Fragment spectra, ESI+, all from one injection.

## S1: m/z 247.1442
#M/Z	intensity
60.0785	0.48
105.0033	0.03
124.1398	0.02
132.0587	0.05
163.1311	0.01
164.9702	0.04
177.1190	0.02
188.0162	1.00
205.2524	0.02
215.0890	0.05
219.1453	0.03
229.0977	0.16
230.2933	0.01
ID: Best ion formula, uncertain: C14H19N2O2+. A better scan would help confirm this. Some main peaks are unassigned, so the spectrum may be mixed. It comes off at 2.7 min.

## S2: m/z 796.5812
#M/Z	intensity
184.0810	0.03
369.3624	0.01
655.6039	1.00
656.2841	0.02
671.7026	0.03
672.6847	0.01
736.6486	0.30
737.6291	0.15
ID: Best ion formula, uncertain: C45H83NO8P+. It comes off at 22.4 min.

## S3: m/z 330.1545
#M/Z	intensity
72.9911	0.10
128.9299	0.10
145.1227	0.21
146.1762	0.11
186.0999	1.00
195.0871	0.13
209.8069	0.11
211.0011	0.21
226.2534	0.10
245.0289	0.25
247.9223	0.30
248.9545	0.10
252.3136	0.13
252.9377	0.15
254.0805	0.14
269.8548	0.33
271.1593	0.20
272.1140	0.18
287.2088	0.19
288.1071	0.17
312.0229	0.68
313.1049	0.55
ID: Losses from the precursor: C3H6 to 288.1071. Small ions: 145.1227 C8H17O2+. It comes off at 0.4 min.

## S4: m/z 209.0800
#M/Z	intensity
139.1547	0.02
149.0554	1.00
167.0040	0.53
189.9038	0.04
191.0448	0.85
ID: Best ion formula, uncertain: C11H13O4+. Some main peaks are unassigned, so the spectrum may be mixed. It comes off at 34.0 min.

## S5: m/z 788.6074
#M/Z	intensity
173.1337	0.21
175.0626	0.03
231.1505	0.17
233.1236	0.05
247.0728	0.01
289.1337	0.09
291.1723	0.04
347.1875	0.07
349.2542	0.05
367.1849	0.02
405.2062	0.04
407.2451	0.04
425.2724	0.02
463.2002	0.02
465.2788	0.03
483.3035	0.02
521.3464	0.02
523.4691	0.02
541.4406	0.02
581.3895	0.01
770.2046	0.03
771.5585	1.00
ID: Best ion formula, uncertain: C40H86NO13+. A better scan would help confirm this. Some main peaks are unassigned, so the spectrum may be mixed. It comes off at 7.0 min.

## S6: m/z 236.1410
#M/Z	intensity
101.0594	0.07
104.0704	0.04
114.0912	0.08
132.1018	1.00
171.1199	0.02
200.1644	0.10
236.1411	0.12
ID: Losses from the precursor: HCl to 200.1644. Small ions: 132.1018 C6H14NO2+, 114.0912 C6H12NO+, 101.0594 C5H9O2+. It comes off at 3.1 min.

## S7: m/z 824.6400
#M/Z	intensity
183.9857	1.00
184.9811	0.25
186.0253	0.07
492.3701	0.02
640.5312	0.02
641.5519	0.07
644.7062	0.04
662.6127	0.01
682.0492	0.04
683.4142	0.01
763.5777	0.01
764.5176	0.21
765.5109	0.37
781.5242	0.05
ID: Best ion formula, uncertain: C48H89NO7P+. The selected precursor is its M+2 isotope peak. It comes off at 21.6 min.

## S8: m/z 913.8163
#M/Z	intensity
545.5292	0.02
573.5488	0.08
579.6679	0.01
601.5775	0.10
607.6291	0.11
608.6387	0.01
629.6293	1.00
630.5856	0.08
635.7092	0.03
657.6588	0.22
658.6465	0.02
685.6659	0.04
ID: The ion is C57H110NaO6+. A better scan would help confirm this. It comes off at 29.5 min.

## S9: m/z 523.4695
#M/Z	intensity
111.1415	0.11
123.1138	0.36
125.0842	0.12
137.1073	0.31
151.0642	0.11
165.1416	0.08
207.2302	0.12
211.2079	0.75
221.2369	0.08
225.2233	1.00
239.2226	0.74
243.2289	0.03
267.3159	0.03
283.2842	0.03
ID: The ion is C33H63O4+. A better scan would help confirm this. It comes off at 27.6 min.

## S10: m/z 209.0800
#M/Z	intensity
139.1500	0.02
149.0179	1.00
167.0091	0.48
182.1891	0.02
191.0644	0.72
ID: Likely formula C11H12O4 ([M+H]+, ion C11H13O4+). Some main peaks are unassigned, so the spectrum may be mixed. It comes off at 27.0 min.

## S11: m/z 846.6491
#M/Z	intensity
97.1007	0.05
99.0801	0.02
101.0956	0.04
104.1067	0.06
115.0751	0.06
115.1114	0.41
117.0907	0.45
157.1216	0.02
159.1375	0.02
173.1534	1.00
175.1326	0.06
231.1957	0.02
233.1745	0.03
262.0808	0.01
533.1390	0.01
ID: Likely formula C43H88O14 ([M+NH4]+, ion C43H92NO14+). Class: Organooxygen compounds. It comes off at 7.2 min.
Chance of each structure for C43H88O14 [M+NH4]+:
  CCCCOCC(C)OCC(C)OCC(C)OCC(C)OCC(C)OCC(C)OCC(C)OCC(C)OCC(C)OCC(C)OCC(C)OCC(C)OCC(C)O (in silico) 0.17
  CCCCOC(C)COC(C)COC(C)COC(C)COC(C)COC(C)COC(C)COC(C)COC(C)COC(C)COC(C)COC(C)COC(C)CO 0.09
  something else 0.74
Peaks:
  97.1007 = C7H13+
  115.0751 = C6H11O2+
  115.1114 = C7H15O+
  117.0907 = C6H13O2+
  173.1534 = C10H21O2+
  175.1326 = C9H19O3+

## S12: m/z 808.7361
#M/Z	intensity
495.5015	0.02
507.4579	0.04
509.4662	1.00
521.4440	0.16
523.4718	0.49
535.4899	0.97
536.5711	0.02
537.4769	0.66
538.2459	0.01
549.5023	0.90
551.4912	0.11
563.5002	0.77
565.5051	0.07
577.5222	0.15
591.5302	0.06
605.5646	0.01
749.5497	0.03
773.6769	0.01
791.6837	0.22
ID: The ion is C50H98NO6+. It comes off at 27.4 min.

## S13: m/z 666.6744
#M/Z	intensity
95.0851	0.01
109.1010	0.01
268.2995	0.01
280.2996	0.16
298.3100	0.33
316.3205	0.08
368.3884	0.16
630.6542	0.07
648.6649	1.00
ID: A weak lead: Cer 43:0;O2, C43H87NO3, [M+H]+. It comes off at 25.7 min.
Peaks:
  280.2996 = C19H38N+
  298.3100 = C19H40NO+
  316.3205 = C19H42NO2+
  368.3884 = C24H50NO+
  630.6542 = C43H84NO+ (2 H2O lost)
  648.6649 = C43H86NO2+ (H2O lost)

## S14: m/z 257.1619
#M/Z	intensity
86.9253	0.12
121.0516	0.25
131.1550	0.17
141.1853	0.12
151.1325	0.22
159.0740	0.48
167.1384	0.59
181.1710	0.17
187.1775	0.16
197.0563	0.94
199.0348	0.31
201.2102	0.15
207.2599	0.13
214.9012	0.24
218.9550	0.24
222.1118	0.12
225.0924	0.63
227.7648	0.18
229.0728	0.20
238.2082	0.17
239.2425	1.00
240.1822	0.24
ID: Best ion formula, uncertain: C14H22N2NaO+. This ion alone may not settle the call. It comes off at 4.2 min.

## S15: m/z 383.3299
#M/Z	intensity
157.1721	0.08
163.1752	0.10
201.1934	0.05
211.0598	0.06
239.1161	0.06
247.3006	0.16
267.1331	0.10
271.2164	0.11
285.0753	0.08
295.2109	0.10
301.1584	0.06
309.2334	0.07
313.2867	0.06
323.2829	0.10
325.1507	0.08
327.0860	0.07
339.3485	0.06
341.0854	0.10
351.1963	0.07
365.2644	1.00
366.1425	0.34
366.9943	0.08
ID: Best ion formula, uncertain: C27H43O+. A better scan would help confirm this. It comes off at 3.0 min.

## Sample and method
Source: Homo sapiens
Instrument: LTQ Velos ETD
Preparation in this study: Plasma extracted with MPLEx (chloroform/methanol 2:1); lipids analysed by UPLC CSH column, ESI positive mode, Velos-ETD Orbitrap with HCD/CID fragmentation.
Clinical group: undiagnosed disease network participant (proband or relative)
Method: LC-MS/MS lipidomics, positive mode
Material: blood plasma
Project: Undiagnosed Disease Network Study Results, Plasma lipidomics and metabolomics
